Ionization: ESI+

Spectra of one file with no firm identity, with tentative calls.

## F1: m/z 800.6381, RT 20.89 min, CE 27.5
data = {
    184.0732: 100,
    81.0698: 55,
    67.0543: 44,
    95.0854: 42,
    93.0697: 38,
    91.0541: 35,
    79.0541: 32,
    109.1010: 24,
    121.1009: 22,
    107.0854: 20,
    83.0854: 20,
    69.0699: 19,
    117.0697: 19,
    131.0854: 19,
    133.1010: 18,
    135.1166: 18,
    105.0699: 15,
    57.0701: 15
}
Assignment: By mass alone: 135.1166 C10H15+, 133.1010 C10H13+, 131.0854 C10H11+, 117.0697 C9H9+, 109.1010 C8H13+, 107.0854 C8H11+, 105.0699 C8H9+, 95.0854 C7H11+, 93.0697 C7H9+, 91.0541 C7H7+, 83.0854 C6H11+, 81.0698 C6H9+, 79.0541 C6H7+, 69.0699 C5H9+, 67.0543 C5H7+, 57.0701 C4H9+. No confident formula. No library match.

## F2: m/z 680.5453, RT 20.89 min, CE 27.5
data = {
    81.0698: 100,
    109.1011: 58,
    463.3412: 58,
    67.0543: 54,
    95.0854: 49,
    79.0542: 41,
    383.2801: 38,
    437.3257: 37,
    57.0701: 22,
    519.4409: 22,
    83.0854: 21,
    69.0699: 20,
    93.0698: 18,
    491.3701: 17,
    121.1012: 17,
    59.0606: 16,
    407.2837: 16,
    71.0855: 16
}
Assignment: Ion formula probably C40H74NO7+.
Peak formulas, by exact mass: 57.0701: C4H9+; 67.0543: C5H7+; 69.0699: C5H9+; 71.0855: C5H11+; 79.0542: C6H7+; 81.0698: C6H9+; 83.0854: C6H11+; 93.0698: C7H9+; 95.0854: C7H11+; 109.1011: C8H13+; 437.3257: C26H45O5+; 463.3412: C28H47O5+; 519.4409: C33H59O4+

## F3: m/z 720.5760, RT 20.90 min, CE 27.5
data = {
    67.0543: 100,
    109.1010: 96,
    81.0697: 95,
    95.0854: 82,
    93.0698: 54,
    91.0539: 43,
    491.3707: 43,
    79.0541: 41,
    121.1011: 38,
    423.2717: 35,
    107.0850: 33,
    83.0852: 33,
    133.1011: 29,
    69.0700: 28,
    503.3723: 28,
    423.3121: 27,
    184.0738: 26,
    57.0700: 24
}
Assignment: By mass alone: 133.1011 C10H13+, 109.1010 C8H13+, 107.0850 C8H11+, 95.0854 C7H11+, 93.0698 C7H9+, 91.0539 C7H7+, 83.0852 C6H11+, 81.0697 C6H9+, 79.0541 C6H7+, 69.0700 C5H9+, 67.0543 C5H7+, 57.0700 C4H9+. No confident formula. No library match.

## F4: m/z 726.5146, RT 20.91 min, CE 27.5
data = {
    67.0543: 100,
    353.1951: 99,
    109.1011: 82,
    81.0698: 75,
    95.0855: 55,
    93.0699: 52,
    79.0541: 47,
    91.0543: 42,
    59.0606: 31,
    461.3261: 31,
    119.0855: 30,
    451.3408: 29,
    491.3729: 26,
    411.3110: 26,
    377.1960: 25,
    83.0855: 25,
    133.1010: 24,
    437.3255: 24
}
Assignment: Candidate ion formulas, none certain: C40H72NO10+ (92% of fragment height). Assuming C40H72NO10+: assigned ions: 491.3729 C30H51O5+, 461.3261 C28H45O5+, 451.3408 C27H47O5+, 437.3255 C26H45O5+, 411.3110 C24H43O5+, 377.1960 C21H29O6+, 353.1951 C19H29O6+, 133.1010 C10H13+, 119.0855 C9H11+, 109.1011 C8H13+, 95.0855 C7H11+, 93.0699 C7H9+, 91.0543 C7H7+, 83.0855 C6H11+, 81.0698 C6H9+, 79.0541 C6H7+, 67.0543 C5H7+. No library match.

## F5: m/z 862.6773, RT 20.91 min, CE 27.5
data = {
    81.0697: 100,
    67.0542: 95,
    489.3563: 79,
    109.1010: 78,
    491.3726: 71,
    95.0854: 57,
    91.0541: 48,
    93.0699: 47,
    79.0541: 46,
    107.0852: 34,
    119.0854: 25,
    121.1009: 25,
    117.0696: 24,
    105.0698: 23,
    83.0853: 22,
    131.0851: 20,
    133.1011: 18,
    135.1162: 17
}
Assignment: By mass alone: 135.1162 C10H15+, 133.1011 C10H13+, 131.0851 C10H11+, 119.0854 C9H11+, 117.0696 C9H9+, 109.1010 C8H13+, 107.0852 C8H11+, 105.0698 C8H9+, 95.0854 C7H11+, 93.0699 C7H9+, 91.0541 C7H7+, 83.0853 C6H11+, 81.0697 C6H9+, 79.0541 C6H7+, 67.0542 C5H7+. No confident formula. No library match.

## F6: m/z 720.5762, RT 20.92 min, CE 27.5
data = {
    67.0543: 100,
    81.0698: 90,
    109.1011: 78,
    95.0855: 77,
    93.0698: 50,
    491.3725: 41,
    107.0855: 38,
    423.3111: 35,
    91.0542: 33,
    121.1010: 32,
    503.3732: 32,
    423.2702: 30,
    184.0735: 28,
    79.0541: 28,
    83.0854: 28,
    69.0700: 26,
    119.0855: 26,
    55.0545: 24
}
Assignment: Candidate ion formulas, none certain: C43H78NO7+ (88% of fragment height). If right, neutral C43H77NO7, [M+H]+. Assuming C43H78NO7+: assigned ions: 503.3732 C31H51O5+, 491.3725 C30H51O5+, 423.3111 C25H43O5+, 119.0855 C9H11+, 109.1011 C8H13+, 107.0855 C8H11+, 95.0855 C7H11+, 93.0698 C7H9+, 91.0542 C7H7+, 83.0854 C6H11+, 81.0698 C6H9+, 79.0541 C6H7+, 69.0700 C5H9+, 67.0543 C5H7+, 55.0545 C4H7+. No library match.

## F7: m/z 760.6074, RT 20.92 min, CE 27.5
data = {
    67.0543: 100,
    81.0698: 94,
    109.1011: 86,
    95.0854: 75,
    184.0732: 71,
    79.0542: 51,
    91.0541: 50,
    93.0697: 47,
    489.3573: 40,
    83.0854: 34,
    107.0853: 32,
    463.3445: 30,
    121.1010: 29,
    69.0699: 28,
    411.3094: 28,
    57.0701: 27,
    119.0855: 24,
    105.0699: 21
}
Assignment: By mass alone: 119.0855 C9H11+, 109.1011 C8H13+, 107.0853 C8H11+, 105.0699 C8H9+, 95.0854 C7H11+, 93.0697 C7H9+, 91.0541 C7H7+, 83.0854 C6H11+, 81.0698 C6H9+, 79.0542 C6H7+, 69.0699 C5H9+, 67.0543 C5H7+, 57.0701 C4H9+. No confident formula. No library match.

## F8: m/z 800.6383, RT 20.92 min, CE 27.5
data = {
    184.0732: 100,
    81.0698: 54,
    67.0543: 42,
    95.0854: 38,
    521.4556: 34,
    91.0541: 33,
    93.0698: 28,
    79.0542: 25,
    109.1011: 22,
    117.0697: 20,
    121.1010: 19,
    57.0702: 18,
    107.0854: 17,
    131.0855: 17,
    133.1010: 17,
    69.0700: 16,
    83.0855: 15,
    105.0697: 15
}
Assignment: By mass alone: 133.1010 C10H13+, 131.0855 C10H11+, 117.0697 C9H9+, 109.1011 C8H13+, 107.0854 C8H11+, 105.0697 C8H9+, 95.0854 C7H11+, 93.0698 C7H9+, 91.0541 C7H7+, 83.0855 C6H11+, 81.0698 C6H9+, 79.0542 C6H7+, 69.0700 C5H9+, 67.0543 C5H7+, 57.0702 C4H9+. No confident formula. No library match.

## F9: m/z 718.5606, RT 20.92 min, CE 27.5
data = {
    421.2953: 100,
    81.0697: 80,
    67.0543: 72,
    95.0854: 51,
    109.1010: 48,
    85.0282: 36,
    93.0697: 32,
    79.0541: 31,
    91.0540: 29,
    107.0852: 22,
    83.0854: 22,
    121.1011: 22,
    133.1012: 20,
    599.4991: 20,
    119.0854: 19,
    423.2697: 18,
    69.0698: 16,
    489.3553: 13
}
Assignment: Ion formula probably C43H76NO7+.
Peak formulas, by exact mass: 67.0543: C5H7+; 69.0698: C5H9+; 79.0541: C6H7+; 81.0697: C6H9+; 83.0854: C6H11+; 85.0282: C4H5O2+; 91.0540: C7H7+; 93.0697: C7H9+; 95.0854: C7H11+; 107.0852: C8H11+; 109.1010: C8H13+; 119.0854: C9H11+; 133.1012: C10H13+; 421.2953: C25H41O5+

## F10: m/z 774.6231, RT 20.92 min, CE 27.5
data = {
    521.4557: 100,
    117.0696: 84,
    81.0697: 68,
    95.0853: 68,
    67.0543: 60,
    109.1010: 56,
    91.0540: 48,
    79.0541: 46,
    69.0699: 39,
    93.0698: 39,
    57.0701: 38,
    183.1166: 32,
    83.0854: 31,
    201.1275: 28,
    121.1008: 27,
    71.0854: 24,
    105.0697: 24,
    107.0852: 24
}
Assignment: By mass alone: 117.0696 C9H9+, 109.1010 C8H13+, 107.0852 C8H11+, 105.0697 C8H9+, 95.0853 C7H11+, 93.0698 C7H9+, 91.0540 C7H7+, 83.0854 C6H11+, 81.0697 C6H9+, 79.0541 C6H7+, 71.0854 C5H11+, 69.0699 C5H9+, 67.0543 C5H7+, 57.0701 C4H9+. No confident formula. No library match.

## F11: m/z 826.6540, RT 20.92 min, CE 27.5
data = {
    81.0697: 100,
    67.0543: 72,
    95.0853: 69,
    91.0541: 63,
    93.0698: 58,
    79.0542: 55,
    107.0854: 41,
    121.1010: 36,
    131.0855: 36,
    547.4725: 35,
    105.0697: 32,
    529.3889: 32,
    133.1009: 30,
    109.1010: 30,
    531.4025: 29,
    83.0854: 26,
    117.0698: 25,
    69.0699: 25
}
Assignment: By mass alone: 133.1009 C10H13+, 131.0855 C10H11+, 117.0698 C9H9+, 109.1010 C8H13+, 107.0854 C8H11+, 105.0697 C8H9+, 95.0853 C7H11+, 93.0698 C7H9+, 91.0541 C7H7+, 83.0854 C6H11+, 81.0697 C6H9+, 79.0542 C6H7+, 69.0699 C5H9+, 67.0543 C5H7+. No confident formula. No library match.

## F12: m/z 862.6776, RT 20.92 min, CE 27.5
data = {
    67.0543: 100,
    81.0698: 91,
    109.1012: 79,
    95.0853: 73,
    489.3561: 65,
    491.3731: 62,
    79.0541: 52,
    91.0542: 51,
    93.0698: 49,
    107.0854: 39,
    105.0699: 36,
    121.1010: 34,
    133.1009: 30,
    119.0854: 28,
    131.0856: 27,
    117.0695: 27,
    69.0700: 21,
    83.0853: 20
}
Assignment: By mass alone: 133.1009 C10H13+, 131.0856 C10H11+, 119.0854 C9H11+, 117.0695 C9H9+, 109.1012 C8H13+, 107.0854 C8H11+, 105.0699 C8H9+, 95.0853 C7H11+, 93.0698 C7H9+, 91.0542 C7H7+, 83.0853 C6H11+, 81.0698 C6H9+, 79.0541 C6H7+, 69.0700 C5H9+, 67.0543 C5H7+. No confident formula. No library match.

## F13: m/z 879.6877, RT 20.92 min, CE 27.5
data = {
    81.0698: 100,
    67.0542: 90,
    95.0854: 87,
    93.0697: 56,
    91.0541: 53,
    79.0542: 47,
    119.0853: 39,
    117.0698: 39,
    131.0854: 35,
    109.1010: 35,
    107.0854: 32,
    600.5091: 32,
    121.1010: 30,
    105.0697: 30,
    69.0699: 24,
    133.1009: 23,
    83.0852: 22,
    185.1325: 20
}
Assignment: By mass alone: 133.1009 C10H13+, 131.0854 C10H11+, 119.0853 C9H11+, 117.0698 C9H9+, 109.1010 C8H13+, 107.0854 C8H11+, 105.0697 C8H9+, 95.0854 C7H11+, 93.0697 C7H9+, 91.0541 C7H7+, 83.0852 C6H11+, 81.0698 C6H9+, 79.0542 C6H7+, 69.0699 C5H9+, 67.0542 C5H7+. No confident formula. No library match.

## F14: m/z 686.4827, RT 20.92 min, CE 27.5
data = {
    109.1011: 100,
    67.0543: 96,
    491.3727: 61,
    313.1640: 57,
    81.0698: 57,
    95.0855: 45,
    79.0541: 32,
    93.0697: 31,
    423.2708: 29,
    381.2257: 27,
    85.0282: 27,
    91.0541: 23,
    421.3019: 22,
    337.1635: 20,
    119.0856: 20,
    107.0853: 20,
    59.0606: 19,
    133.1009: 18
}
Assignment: Ion formula probably C37H68NO10+.
Peak formulas, by exact mass: 67.0543: C5H7+; 79.0541: C6H7+; 81.0698: C6H9+; 85.0282: C4H5O2+; 91.0541: C7H7+; 93.0697: C7H9+; 95.0855: C7H11+; 107.0853: C8H11+; 109.1011: C8H13+; 119.0856: C9H11+; 133.1009: C10H13+; 313.1640: C16H25O6+; 337.1635: C18H25O6+; 381.2257: C21H33O6+; 491.3727: C30H51O5+

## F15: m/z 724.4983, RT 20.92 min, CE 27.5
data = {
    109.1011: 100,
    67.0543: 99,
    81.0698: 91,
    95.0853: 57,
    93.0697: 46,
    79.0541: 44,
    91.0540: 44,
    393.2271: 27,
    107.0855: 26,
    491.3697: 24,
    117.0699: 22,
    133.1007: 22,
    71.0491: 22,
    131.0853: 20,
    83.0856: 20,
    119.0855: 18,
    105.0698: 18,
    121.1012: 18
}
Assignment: Ion formula probably C40H70NO10+. The call may need more than this one scan.
Peak formulas, by exact mass: 67.0543: C5H7+; 71.0491: C4H7O+; 79.0541: C6H7+; 81.0698: C6H9+; 83.0856: C6H11+; 91.0540: C7H7+; 93.0697: C7H9+; 95.0853: C7H11+; 105.0698: C8H9+; 107.0855: C8H11+; 109.1011: C8H13+; 117.0699: C9H9+; 119.0855: C9H11+; 131.0853: C10H11+; 133.1007: C10H13+; 393.2271: C22H33O6+
